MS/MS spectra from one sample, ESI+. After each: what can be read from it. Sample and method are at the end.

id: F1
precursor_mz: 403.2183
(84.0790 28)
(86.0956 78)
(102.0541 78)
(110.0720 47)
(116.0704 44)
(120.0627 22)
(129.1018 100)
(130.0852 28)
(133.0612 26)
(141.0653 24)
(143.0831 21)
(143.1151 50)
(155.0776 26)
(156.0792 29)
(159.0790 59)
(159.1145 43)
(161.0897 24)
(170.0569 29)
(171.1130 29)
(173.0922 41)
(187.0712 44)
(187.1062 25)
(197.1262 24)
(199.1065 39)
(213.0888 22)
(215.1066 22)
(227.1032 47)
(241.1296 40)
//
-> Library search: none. Formula: undetermined. By mass alone: 116.0704 C5H10NO2+, 102.0541 C4H8NO2+, 86.0956 C5H12N+. Observed at 155 s.

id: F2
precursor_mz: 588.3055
(84.0460 5)
(84.0809 6) <C5H10N+>
(126.0658 5) <C5H8N3O+>
(129.0672 5)
(129.1011 12) <C6H13N2O+>
(130.0472 6)
(136.0620 11) <C5H6N5+>
(152.0559 100)
(153.0599 6)
(155.0791 6)
(171.1120 6) <C8H15N2O2+>
(185.0911 9) <C8H13N2O3+>
(186.1240 6)
(188.0675 7)
(201.0799 6)
(205.0963 8) <C11H13N2O2+>
(209.0874 5) <C5H13N4O5+>
(215.1156 6)
(223.0710 5) <C10H11N2O4+>
(225.1233 6) <C11H17N2O3+>
(228.1410 11)
(241.0824 9) <C10H13N2O5+>
(262.1342 9)
(329.1568 6)
(331.1526 6) <C19H23O5+>
(343.1755 5)
(348.0814 7) <C15H14N3O7+>
(570.2921 5) <C29H40N5O7+>
//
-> Ion formula probably C29H42N5O8+. The call may need more than this one scan. Observed at 138 s.
Ranked candidates for C29H41N5O8 [M+H]+: CC(C)C(NC(=O)C1CCCN1)C(=O)NC(CCC(=O)O)C(=O)N1CCCC1C(=O)NC(Cc1ccccc1)C(=O)O (0.18) | CC(C)C(N)C(=O)N1CCCC1C(=O)NC(CCC(=O)O)C(=O)N1CCCC1C(=O)NC(Cc1ccccc1)C(=O)O (in silico) (0.03) | none of these (0.79)

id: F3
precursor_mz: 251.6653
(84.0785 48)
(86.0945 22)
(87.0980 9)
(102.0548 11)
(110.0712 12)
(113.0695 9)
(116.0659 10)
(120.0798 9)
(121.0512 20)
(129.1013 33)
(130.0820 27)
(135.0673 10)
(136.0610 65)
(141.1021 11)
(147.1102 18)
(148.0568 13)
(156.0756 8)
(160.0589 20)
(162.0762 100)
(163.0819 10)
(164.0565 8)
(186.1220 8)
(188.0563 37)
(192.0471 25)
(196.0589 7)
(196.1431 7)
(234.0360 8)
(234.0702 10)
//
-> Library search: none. Formula: undetermined. Observed at 143 s.

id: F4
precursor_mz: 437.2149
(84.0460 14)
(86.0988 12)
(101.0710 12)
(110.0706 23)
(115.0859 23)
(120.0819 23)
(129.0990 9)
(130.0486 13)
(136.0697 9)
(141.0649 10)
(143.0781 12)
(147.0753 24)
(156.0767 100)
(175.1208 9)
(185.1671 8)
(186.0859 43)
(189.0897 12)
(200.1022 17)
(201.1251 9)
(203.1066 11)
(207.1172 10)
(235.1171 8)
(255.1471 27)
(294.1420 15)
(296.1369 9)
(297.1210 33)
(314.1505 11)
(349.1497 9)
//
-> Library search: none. Formula: undetermined. By mass alone: 147.0753 C5H11N2O3+, 141.0649 C6H9N2O2+, 115.0859 C5H11N2O+, 101.0710 C4H9N2O+. Observed at 150 s.

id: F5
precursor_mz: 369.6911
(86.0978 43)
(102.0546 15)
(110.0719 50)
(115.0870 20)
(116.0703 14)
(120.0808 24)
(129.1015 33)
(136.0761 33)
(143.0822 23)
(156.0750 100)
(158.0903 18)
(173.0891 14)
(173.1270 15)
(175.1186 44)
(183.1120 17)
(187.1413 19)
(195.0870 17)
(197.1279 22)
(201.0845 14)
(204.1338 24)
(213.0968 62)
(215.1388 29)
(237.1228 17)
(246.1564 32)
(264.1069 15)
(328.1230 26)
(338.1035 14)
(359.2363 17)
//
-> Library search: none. Formula: undetermined. By mass alone: 136.0761 C8H10NO+, 120.0808 C8H10N+, 116.0703 C5H10NO2+, 115.0870 C5H11N2O+, 102.0546 C4H8NO2+. Observed at 180 s.

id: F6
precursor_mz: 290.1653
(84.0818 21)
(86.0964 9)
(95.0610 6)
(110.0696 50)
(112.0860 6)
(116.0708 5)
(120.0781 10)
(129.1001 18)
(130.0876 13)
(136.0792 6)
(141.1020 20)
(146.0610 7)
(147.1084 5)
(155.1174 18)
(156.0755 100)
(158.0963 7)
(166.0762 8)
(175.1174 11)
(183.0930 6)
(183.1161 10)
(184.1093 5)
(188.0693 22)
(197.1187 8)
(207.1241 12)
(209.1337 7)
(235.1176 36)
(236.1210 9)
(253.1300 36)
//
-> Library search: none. Formula: undetermined. By mass alone: 158.0963 C11H12N+, 116.0708 C5H10NO2+, 95.0610 C5H7N2+, 86.0964 C5H12N+. Observed at 164 s.

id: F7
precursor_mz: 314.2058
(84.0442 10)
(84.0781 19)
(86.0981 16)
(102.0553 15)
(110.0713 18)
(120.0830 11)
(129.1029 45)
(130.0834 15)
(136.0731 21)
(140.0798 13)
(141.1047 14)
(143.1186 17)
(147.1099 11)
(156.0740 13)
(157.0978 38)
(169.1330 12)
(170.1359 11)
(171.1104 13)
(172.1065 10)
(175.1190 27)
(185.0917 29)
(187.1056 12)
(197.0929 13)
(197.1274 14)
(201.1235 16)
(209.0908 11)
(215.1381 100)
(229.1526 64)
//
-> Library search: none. Tentative formulas, best first: C15H28N3O4+ (62% of fragment height). By mass alone: 129.1029 C6H13N2O+, 102.0553 C4H8NO2+, 84.0442 C4H6NO+. Observed at 155 s.

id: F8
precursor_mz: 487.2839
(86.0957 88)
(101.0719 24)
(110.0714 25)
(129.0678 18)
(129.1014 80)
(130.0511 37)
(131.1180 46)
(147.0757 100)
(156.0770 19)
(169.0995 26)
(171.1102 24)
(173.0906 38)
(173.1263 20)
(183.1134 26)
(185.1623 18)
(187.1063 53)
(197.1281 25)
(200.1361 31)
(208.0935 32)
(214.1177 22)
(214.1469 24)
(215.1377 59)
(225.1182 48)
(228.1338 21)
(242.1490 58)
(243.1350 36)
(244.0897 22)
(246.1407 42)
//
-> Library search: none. Tentative formulas, best first: C21H39N6O7+ (96% of fragment height). By mass alone: 131.1180 C6H15N2O+, 86.0957 C5H12N+. Observed at 159 s.

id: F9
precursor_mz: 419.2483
(84.0811 14) <C5H10N+>
(86.0969 12) <C5H12N+>
(98.0591 15) <C5H8NO+>
(101.0728 17)
(104.0522 11)
(110.0732 16)
(112.0892 9)
(116.0695 100) <C5H10NO2+>
(120.0806 23) <C8H10N+>
(128.1103 14)
(129.0664 13) <C5H9N2O2+>
(129.1019 57) <C6H13N2O+>
(132.0983 9)
(136.0755 12) <C8H10NO+>
(141.0621 11)
(143.0806 33) <C6H11N2O2+>
(147.1120 9) <C6H15N2O2+>
(155.1182 12) <C8H15N2O+>
(161.0922 55) <C6H13N2O3+>
(167.0758 9)
(171.0751 84) <C7H11N2O3+>
(173.0845 9)
(173.1293 61)
(183.1141 33)
(189.0853 49) <C7H13N2O4+>
(201.1208 13)
(231.1681 27) <C11H23N2O3+>
(242.1479 22) <C11H20N3O3+>
//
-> Tentatively CC(C)CC(NC(=O)C(NC(=O)C(NC(=O)C(N)CO)C(C)O)C(C)C)C(=O)O or a related isomer (C18H34N4O7, [M+H]+). Observed at 179 s.
Ranked candidates for C18H34N4O7 [M+H]+: CC(C)CC(NC(=O)C(NC(=O)C(NC(=O)C(N)CO)C(C)O)C(C)C)C(=O)O (0.22) | CCC(C)C(NC(=O)C(NC(=O)C(NC(=O)C(N)CO)C(C)O)C(C)C)C(=O)O (in silico) (0.04) | none of these (0.74)

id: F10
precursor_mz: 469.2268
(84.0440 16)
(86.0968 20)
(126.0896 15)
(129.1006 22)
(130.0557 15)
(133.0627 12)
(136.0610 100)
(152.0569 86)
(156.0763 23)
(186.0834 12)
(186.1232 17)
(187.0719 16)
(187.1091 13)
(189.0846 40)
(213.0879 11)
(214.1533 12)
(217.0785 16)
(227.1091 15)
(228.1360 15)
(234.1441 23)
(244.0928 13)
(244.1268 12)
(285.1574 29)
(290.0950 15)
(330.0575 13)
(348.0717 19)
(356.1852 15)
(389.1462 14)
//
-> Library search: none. Formula: undetermined. By mass alone: 86.0968 C5H12N+, 84.0440 C4H6NO+. Observed at 144 s.

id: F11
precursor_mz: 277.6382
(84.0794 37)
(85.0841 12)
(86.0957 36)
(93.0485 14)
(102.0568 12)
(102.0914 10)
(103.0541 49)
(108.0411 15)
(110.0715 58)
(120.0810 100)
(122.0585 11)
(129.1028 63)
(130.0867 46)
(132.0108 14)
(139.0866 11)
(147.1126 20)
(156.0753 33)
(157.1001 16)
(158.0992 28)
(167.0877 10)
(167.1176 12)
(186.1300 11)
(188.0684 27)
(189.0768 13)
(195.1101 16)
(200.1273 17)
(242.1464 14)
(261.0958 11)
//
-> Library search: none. Formula: undetermined. Observed at 149 s.

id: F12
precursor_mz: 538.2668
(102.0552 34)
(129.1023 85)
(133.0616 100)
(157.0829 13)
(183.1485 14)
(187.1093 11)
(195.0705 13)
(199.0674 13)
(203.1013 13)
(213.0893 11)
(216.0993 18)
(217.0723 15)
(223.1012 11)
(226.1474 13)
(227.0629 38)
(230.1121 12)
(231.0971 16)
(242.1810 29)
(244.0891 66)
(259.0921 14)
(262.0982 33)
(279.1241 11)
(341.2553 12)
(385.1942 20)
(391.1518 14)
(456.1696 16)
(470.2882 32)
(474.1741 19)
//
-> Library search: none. Formula: undetermined. By mass alone: 129.1023 C6H13N2O+, 102.0552 C4H8NO2+. Observed at 160 s.

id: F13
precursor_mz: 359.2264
(83.0599 15) <C4H7N2+>
(84.0435 26) <C4H6NO+>
(84.0676 12)
(84.0819 25)
(86.0968 29) <C5H12N+>
(102.0545 22) <C4H8NO2+>
(110.0728 52)
(116.0710 13) <C5H10NO2+>
(120.0820 16)
(125.0709 13) <C6H9N2O+>
(129.0656 22) <C5H9N2O2+>
(129.1023 39) <C6H13N2O+>
(138.0914 59) <C8H12NO+>
(143.1191 28)
(155.1207 20)
(156.0993 22)
(171.1099 13)
(173.1300 14)
(175.1143 13)
(182.1272 73) <C9H16N3O+>
(183.1132 100) <C9H15N2O2+>
(184.1145 30)
(185.1622 15)
(195.1128 15) <C10H15N2O2+>
(197.1273 16) <C10H17N2O2+>
(200.1382 26) <C9H18N3O2+>
(201.1223 15) <C9H17N2O3+>
(210.1218 20) <C10H16N3O2+>
//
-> C16H31N4O5+; most likely C16H30N4O5 as [M+H]+. No structure assigned. Observed at 173 s.
Ranked candidates for C16H30N4O5 [M+H]+: Gln-Val-Leu, CC(C)CC(NC(=O)C(NC(=O)C(N)CCC(N)=O)C(C)C)C(=O)O (0.27) | Gln-Val-Ile, CCC(C)C(NC(=O)C(NC(=O)C(N)CCC(N)=O)C(C)C)C(=O)O (0.08) | none of these (0.65)

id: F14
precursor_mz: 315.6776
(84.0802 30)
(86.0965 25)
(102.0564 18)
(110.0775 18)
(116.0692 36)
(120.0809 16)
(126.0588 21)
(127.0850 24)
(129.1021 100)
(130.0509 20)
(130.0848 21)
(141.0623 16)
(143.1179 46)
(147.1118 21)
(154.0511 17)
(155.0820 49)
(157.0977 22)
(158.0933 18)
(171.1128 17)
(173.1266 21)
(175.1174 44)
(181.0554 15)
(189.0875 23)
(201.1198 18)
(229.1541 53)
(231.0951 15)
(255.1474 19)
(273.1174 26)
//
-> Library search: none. Formula: undetermined. By mass alone: 86.0965 C5H12N+, 84.0802 C5H10N+. Observed at 148 s.

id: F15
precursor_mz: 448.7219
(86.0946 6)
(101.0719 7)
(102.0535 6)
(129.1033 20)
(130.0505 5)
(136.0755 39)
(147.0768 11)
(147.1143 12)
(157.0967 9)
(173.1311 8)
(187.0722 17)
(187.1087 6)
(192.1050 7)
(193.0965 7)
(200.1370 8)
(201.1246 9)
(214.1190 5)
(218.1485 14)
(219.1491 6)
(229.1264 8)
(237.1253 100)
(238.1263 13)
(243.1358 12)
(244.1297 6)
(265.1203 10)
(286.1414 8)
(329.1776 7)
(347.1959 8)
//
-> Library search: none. Formula: undetermined. By mass alone: 102.0535 C4H8NO2+. Observed at 160 s.

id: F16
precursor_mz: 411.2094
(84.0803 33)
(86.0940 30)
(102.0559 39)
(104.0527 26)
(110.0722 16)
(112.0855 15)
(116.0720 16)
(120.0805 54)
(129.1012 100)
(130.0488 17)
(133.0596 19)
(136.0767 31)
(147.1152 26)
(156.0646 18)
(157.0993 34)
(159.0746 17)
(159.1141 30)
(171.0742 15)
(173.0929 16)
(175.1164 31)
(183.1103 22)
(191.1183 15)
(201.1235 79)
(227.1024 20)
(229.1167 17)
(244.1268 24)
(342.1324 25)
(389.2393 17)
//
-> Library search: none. Formula: undetermined. By mass alone: 120.0805 C8H10N+, 84.0803 C5H10N+. Observed at 157 s.

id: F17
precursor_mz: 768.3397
(126.0934 13)
(136.0746 13) <C8H10NO+>
(157.0988 13)
(187.0713 18)
(201.0861 37)
(219.0960 27) <C8H15N2O5+>
(229.1148 12) <C5H17N4O6+>
(237.1226 100) <C12H17N2O3+>
(238.1253 11)
(240.1333 19) <C11H18N3O3+>
(247.1106 12) <C18H15O+>
(258.1426 18) <C11H20N3O4+>
(265.1172 64)
(286.1377 30)
(369.1700 18)
(394.1600 29)
(415.1777 16)
(451.1814 53)
(452.1884 17)
(504.2282 31)
(505.2308 12)
(522.2525 43)
(523.2523 11)
(532.2391 14)
(550.2499 44)
(551.2460 20)
(679.2936 11) <C30H43N6O12+>
(768.3389 21) <precursor>
//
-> C33H50N7O14+; most likely C33H49N7O14 as [M+H]+. No structure assigned. Observed at 179 s.
Ranked candidates for C33H49N7O14 [M+H]+: CC(NC(=O)C(CCC(=O)O)NC(=O)C(NC(=O)CNC(=O)C(CCC(=O)O)NC(=O)C(Cc1ccc(O)cc1)NC(=O)C(N)C(C)O)C(C)C)C(=O)O (in silico) (0.19) | none of these (0.81)

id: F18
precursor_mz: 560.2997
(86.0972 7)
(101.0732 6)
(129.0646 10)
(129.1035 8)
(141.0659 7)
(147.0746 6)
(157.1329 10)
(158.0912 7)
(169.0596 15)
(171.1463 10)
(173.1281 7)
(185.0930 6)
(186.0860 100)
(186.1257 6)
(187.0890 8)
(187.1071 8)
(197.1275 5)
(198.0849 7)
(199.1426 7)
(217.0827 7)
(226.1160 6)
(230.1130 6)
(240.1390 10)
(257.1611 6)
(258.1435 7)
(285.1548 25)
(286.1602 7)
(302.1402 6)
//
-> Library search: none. Formula: undetermined. By mass alone: 147.0746 C5H11N2O3+, 86.0972 C5H12N+. Observed at 153 s.

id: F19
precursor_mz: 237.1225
(84.0819 15)
(96.0460 3)
(103.0529 33) <C8H7+>
(107.0455 5) <C2H7N2O3+>
(120.0806 100) <C8H10N+>
(121.0829 5)
(190.0428 4)
//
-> C12H17N2O3+; most likely C12H16N2O3 as [M+H]+. No structure assigned. Likely class: Carboxylic acids and derivatives. This scan alone may not settle the call. Observed at 123 s.

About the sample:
Species: Mus musculus
Acquired on: maXis
Extract: methanol-water (7:3)
Treatment: gavage of Taurocholic acid
Background: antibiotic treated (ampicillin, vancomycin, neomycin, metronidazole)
Material: duodenum
Health: healthy
Method: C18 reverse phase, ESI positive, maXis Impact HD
Dataset: Antibiotic Mice All Tissue
